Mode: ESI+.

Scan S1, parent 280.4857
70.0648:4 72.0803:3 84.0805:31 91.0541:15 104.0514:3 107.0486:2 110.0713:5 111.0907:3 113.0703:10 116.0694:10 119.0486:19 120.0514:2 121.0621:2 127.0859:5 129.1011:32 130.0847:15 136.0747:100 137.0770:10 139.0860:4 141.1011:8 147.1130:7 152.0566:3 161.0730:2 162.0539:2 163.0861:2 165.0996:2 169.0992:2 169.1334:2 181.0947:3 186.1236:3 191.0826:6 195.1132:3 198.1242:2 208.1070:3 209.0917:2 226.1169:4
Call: Unassigned. Eluted at 39 s.

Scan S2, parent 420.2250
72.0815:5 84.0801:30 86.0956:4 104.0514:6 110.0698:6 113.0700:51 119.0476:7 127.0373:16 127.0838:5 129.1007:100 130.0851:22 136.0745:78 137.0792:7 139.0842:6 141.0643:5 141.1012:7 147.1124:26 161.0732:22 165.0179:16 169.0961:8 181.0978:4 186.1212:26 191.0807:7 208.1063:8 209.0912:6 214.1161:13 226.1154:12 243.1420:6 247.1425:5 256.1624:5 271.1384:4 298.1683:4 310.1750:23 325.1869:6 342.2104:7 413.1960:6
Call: Ranked ion formulas (unconfirmed): C25H30N3O3+ (score 0.61, explains 92%). Top candidate: [M+H]+ of C25H29N3O3. Assuming C25H30N3O3+: main product ions: 325.1869 C20H25N2O2+, 310.1750 C20H24NO2+, 256.1624 C12H22N3O3+, 247.1425 C14H19N2O2+, 226.1154 C10H16N3O3+, 214.1161 C9H16N3O3+, 209.0912 C10H13N2O3+, 208.1063 C10H14N3O2+, 191.0807 C10H11N2O2+, 186.1212 C8H16N3O2+, 181.0978 C14H13+, 169.0961 C8H13N2O2+, 147.1124 C6H15N2O2+, 141.1012 C7H13N2O+, 141.0643 C6H9N2O2+, 139.0842 C7H11N2O+, 130.0851 C6H12NO2+, 127.0373 C6H7O3+, 119.0476 C8H7O+, 113.0700 C5H9N2O+, 110.0698 C5H8N3+, 86.0956 C5H12N+, 84.0801 C5H10N+, 72.0815 C4H10N+. Eluted at 39 s.

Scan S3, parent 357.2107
70.0652:9[C4H8N+] 84.0449:3 84.0801:6[C5H10N+] 85.0284:3 86.0963:10[C5H12N+] 101.0694:3 110.0702:8[C5H8N3+] 112.1110:2 115.0837:3 120.0791:2 123.0432:2 127.0372:10[C6H7O3+] 129.0687:2 129.0996:10 129.1387:3 130.0497:23[C5H8NO3+] 131.0521:3 136.0753:2 145.0492:8 147.0753:64[C5H11N2O3+] 148.0555:2 148.0785:7 156.0751:3 159.1088:3 163.0377:10[C9H7O3+] 183.1493:7[C10H19N2O+] 185.1610:3 198.1217:5[C9H16N3O2+] 211.1439:3 222.1144:4 227.1020:14[C10H15N2O4+] 241.1290:2 244.1283:100[C10H18N3O4+] 245.1336:6 247.1301:2 295.0609:4
Call: [M+H]+ of C16H28N4O5; a weak lead is Ile-Pro-Gln, CCC(C)C(N)C(=O)N1CCCC1C(=O)NC(CCC(N)=O)C(=O)O or something close to it. Eluted at 40 s.
Structure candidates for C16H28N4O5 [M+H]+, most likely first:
- Ile-Pro-Gln, CCC(C)C(N)C(=O)N1CCCC1C(=O)NC(CCC(N)=O)C(=O)O, p=38%
- Leu-Pro-Gln, CC(C)CC(N)C(=O)N1CCCC1C(=O)NC(CCC(N)=O)C(=O)O, p=20%
- none of these, p=42%

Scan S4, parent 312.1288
70.0655:2 84.0446:3 84.0793:6[C5H10N+] 86.0955:1 102.0547:2 110.0349:3 110.0677:2 112.0883:2 115.0848:1 120.0794:1 129.1001:5 130.0938:1 135.0291:7 136.0613:12 137.0796:2 141.1064:1 151.0385:1 152.0557:18 153.0385:2 153.0578:2 155.0931:1 167.0857:1 180.0869:100[C7H10N5O+] 181.0892:6 185.0965:1 186.1225:1 203.1046:3 210.1168:1 254.1609:1 266.1161:1 279.1607:1
Call: Likely formula C12H17N5O5 ([M+H]+, ion C12H18N5O5+). Eluted at 41 s.

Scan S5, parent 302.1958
81.0700:11[C6H9+] 84.0426:3 84.0800:13[C5H10N+] 86.0949:6[C5H12N+] 95.0856:7[C7H11+] 102.0906:100[C5H12NO+] 103.0943:3 110.0699:5 123.1162:37[C9H15+] 124.1163:3 128.1056:9[C7H14NO+] 129.1026:8 130.0863:3 156.0737:3 164.0330:2 175.1160:4 184.1698:4[C11H22NO+] 239.1181:3 302.1941:16[precursor]
Call: [M+H]+ of C15H27NO5; best candidate, uncertain: CC1(C)CC(OC(=O)CCC(=O)O)CC(C)(C)N1CCO. A better scan would help confirm this. Eluted at 47 s.
Structure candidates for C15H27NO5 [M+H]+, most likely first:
- CC1(C)CC(OC(=O)CCC(=O)O)CC(C)(C)N1CCO, p=60%
- CC1(C)CC(O)CC(C)(C)N1CCOC(=O)CCC(=O)O, p=4%
- CCON1C(C)(C)CC(OC(=O)CCC(=O)O)CC1(C)C, p=3%
- CC(O)N1C(C)(C)CC(OC(=O)CCC(=O)O)CC1(C)C, p=3%
- none of these, p=30%

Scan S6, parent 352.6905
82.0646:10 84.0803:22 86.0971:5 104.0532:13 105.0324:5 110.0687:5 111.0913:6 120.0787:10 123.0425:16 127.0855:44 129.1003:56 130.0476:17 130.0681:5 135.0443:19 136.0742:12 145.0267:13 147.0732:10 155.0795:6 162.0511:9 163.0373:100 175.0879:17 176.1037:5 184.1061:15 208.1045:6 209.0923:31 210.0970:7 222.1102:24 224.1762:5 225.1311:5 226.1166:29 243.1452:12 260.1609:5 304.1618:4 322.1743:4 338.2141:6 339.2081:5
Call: Low-mass fragments fit 111.0913 C6H11N2+, 86.0971 C5H12N+, 84.0803 C5H10N+. Possible markers: 84.0803 (lysine or pipecolate immonium). Eluted at 49 s.

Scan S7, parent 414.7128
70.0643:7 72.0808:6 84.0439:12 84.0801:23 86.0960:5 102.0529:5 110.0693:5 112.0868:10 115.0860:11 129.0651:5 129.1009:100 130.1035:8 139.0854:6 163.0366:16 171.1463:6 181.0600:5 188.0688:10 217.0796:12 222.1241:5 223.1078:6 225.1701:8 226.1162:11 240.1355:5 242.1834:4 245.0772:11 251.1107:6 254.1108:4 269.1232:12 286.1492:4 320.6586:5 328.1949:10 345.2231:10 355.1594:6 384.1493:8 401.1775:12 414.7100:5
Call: Low-mass fragments fit 115.0860 C5H11N2O+, 102.0529 C4H8NO2+, 84.0801 C5H10N+, 84.0439 C4H6NO+, 72.0808 C4H10N+, 70.0643 C4H8N+. Possible markers: 84.0801 (lysine or pipecolate immonium). Eluted at 50 s.

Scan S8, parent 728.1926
104.0690:15[C4H10NO2+] 130.0506:4 144.0113:2 147.0748:2 155.0713:2 162.0201:12[C5H8NO3S+] 163.0380:25[C9H7O3+] 164.0427:3 165.0172:100[C8H5O4+] 166.0215:9 179.0465:41 180.0504:5 199.0597:7[C9H11O5+] 215.0490:2 215.1401:2 231.0608:2 233.0566:20 234.0573:2 235.0493:2 245.0625:5 259.0586:18 260.0602:4 273.0193:5 290.0801:3 291.0591:5 308.0897:87 309.0911:13 310.0855:7 341.0971:3 365.1045:6 370.1328:2 377.0890:2 470.1407:4 622.0261:38 623.0300:7 725.4049:2
Call: Likely formula C30H37N3O16S ([M+H]+, ion C30H38N3O16S+). Eluted at 59 s.

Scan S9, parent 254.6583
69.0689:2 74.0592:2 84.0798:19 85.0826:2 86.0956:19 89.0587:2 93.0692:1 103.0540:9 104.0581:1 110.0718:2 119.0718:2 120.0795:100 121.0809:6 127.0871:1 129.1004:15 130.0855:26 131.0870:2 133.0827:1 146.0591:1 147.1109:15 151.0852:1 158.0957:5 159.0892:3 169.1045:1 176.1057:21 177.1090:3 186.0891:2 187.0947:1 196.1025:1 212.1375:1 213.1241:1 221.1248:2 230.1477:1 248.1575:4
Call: Unknown. Eluted at 63 s.

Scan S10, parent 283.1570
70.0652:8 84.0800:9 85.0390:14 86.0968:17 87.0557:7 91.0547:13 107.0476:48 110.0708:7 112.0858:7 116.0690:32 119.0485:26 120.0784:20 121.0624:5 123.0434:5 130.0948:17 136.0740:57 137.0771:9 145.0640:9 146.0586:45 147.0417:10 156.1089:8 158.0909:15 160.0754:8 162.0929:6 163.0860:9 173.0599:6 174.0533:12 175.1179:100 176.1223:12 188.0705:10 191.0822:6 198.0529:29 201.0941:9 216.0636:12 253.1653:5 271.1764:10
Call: Low-mass fragments fit 130.0948 C5H12N3O+, 116.0690 C5H10NO2+, 87.0557 C3H7N2O+, 86.0968 C5H12N+, 85.0390 C3H5N2O+, 84.0800 C5H10N+, 70.0652 C4H8N+. Possible markers: 86.0968 (leucine or isoleucine immonium). Eluted at 65 s.

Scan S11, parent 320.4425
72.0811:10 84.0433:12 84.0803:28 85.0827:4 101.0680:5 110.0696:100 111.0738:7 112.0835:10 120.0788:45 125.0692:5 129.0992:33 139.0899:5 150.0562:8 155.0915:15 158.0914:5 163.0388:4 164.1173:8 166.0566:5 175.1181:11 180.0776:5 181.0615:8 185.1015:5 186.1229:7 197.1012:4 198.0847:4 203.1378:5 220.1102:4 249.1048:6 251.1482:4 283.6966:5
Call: Low-mass fragments fit 84.0803 C5H10N+, 72.0811 C4H10N+. Possible markers: 84.0803 (lysine or pipecolate immonium). Eluted at 66 s.

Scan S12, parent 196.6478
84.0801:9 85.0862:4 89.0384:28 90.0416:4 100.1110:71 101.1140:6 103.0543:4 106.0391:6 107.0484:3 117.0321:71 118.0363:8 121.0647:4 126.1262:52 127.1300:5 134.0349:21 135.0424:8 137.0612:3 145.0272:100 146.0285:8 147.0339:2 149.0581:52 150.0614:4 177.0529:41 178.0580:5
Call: Not annotated. Eluted at 67 s.

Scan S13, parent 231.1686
70.0646:16[C4H8N+] 72.0808:67[C4H10N+] 84.0798:28[C5H10N+] 86.0952:24[C5H12N+] 87.0993:2 91.0535:9[C7H7+] 106.0503:4 110.0705:6 116.0692:38[C5H10NO2+] 119.0474:52[C8H7O+] 129.1003:18 132.1030:3 147.0424:100 152.1397:5 178.1319:3 197.1598:5
Call: Likely formula C11H22N2O3 ([M+H]+, ion C11H23N2O3+). Likely class: Carboxylic acids and derivatives. A better scan would help confirm this. Eluted at 70 s.
Structure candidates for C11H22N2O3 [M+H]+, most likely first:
- Valylleucine, CC(C)CC(NC(=O)C(N)C(C)C)C(=O)O, p=10%
- ValylIsoleucine, CCC(C)C(NC(=O)C(N)C(C)C)C(=O)O, p=9%
- none of these, p=81%

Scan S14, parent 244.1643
84.0805:52[C5H10N+] 86.0963:17[C5H12N+] 101.1061:6[C5H13N2+] 111.0899:4 116.0686:2 128.0798:2 129.1006:100 130.1047:6 139.0851:5[C7H11N2O+] 141.1014:4 151.0846:3 169.0956:4[C8H13N2O2+ (loss of C3H9NO)] 186.1204:6[C8H16N3O2+ (loss of C3H6O)] 195.1448:3 197.1633:3 224.1758:3
Call: Likely formula C11H21N3O3 ([M+H]+, ion C11H22N3O3+). A better scan would help confirm this. Eluted at 73 s.

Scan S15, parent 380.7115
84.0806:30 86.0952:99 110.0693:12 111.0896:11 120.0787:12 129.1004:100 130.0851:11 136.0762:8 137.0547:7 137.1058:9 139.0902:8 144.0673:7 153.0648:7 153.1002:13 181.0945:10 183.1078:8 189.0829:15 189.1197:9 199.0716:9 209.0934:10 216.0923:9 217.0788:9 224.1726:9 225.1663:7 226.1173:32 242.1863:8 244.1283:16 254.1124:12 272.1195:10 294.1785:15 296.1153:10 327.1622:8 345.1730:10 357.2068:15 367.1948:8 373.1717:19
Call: Low-mass fragments fit 86.0952 C5H12N+, 84.0806 C5H10N+. Possible markers: 86.0952 (leucine or isoleucine immonium), 84.0806 (lysine or pipecolate immonium). Eluted at 76 s.

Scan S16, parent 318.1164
69.0331:1 70.0647:2 72.0789:1 84.0803:3 85.0277:4[C4H5O2+] 86.0966:1 97.0270:3 99.0430:2 109.0281:1 110.0701:14 111.0735:1 112.0820:1 116.0709:1 121.0269:100[C7H5O2+] 122.0300:7 123.0328:1 127.0384:4[C6H7O3+] 127.0853:1 129.1006:4 136.0739:1 139.0373:96[C7H7O3+] 140.0391:6 145.0493:8[C6H9O4+] 157.0996:1 166.0613:1 173.1273:5 213.0076:1 229.1530:2
Call: [M+NH4]+ of C13H16O8; a weak lead is Benzoic acid + 1O, O-Hex, O=C(O)c1ccc(OC2OC(CO)C(O)C(O)C2O)cc1 or something close to it. Likely class: Organooxygen compounds. Eluted at 80 s.
Structure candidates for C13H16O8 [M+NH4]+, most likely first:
- Benzoic acid + 1O, O-Hex, O=C(O)c1ccc(OC2OC(CO)C(O)C(O)C2O)cc1, p=14%
- glucosyl salicylate, O=C(OC1OC(CO)C(O)C(O)C1O)c1ccccc1O, p=4%
- 1-(4-Hydroxybenzoyl)glucose, O=C(OC1OC(CO)C(O)C(O)C1O)c1ccc(O)cc1, p=4%
- none of these, p=78%

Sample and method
Species: Solanum tuberosum
Instrument: maXis
Preparation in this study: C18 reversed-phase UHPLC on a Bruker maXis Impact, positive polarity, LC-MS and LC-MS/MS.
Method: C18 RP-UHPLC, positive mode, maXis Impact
Data set: Food potato 2018
